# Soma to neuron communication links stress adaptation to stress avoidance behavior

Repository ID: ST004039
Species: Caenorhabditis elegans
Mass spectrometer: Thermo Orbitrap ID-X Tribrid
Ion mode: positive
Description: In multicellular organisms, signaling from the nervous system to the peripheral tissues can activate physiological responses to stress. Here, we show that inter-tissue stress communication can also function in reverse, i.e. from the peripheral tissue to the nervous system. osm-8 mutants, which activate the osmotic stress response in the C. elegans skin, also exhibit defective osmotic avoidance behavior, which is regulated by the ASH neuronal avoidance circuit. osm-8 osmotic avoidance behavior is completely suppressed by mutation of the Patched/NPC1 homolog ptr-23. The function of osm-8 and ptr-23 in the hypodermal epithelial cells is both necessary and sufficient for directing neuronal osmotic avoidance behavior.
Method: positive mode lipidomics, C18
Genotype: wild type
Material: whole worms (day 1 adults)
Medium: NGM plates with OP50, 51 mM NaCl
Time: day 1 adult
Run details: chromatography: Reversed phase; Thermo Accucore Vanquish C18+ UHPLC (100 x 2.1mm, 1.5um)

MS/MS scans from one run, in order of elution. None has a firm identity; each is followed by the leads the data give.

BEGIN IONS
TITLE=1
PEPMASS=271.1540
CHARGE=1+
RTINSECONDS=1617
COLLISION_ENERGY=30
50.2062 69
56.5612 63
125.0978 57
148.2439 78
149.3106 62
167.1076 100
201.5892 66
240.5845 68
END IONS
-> Tentative composition C14H23O5+. This ion alone may not settle the call. Some main peaks are unassigned, so the spectrum may be mixed. The spectrum may be mixed.

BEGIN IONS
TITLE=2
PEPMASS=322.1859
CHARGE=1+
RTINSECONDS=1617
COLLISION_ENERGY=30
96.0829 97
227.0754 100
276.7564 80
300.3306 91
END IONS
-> Tentative composition C14H28NO7+. This scan alone may not settle the call. Some main peaks are unassigned, so the spectrum may be mixed. The spectrum may be mixed.

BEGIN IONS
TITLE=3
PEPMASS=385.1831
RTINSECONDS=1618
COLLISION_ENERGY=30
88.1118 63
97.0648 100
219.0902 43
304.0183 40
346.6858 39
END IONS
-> Tentative composition C17H30NaO8+. This ion alone may not settle the call. Some main peaks are unassigned, so the spectrum may be mixed.

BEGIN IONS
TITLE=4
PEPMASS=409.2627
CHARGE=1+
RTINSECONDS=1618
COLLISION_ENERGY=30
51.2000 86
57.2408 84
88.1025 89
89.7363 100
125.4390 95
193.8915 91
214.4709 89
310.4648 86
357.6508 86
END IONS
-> Tentative composition C19H38NO8+. The selected precursor is its M+1 isotope peak.

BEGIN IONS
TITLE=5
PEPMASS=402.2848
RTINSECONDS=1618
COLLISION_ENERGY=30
88.1118 100 C5H14N+
102.1276 56 C6H16N+
123.0807 40 C8H11O+
212.0515 29
376.4303 32
400.2004 33
END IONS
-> Tentative composition C21H40NO6+. Estimated probability 0.52. The spectrum may be mixed.

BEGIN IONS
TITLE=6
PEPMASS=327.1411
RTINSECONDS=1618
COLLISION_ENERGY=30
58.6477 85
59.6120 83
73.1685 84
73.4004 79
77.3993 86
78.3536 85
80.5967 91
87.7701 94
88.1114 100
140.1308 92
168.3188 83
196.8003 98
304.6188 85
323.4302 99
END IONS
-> Tentative composition C14H24NaO7+. This ion alone may not settle the call. Some main peaks are unassigned, so the spectrum may be mixed. The spectrum may be mixed.

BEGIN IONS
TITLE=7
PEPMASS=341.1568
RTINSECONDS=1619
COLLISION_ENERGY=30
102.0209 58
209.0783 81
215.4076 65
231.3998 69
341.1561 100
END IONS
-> The ion is C15H26NaO7+. This ion alone may not settle the call. Some main peaks are unassigned, so the spectrum may be mixed. The spectrum may be mixed.

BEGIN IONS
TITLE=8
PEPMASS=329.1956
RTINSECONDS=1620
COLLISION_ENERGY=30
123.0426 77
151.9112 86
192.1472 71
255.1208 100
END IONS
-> Tentative composition C17H29O6+. This ion alone may not settle the call. The spectrum may be mixed.
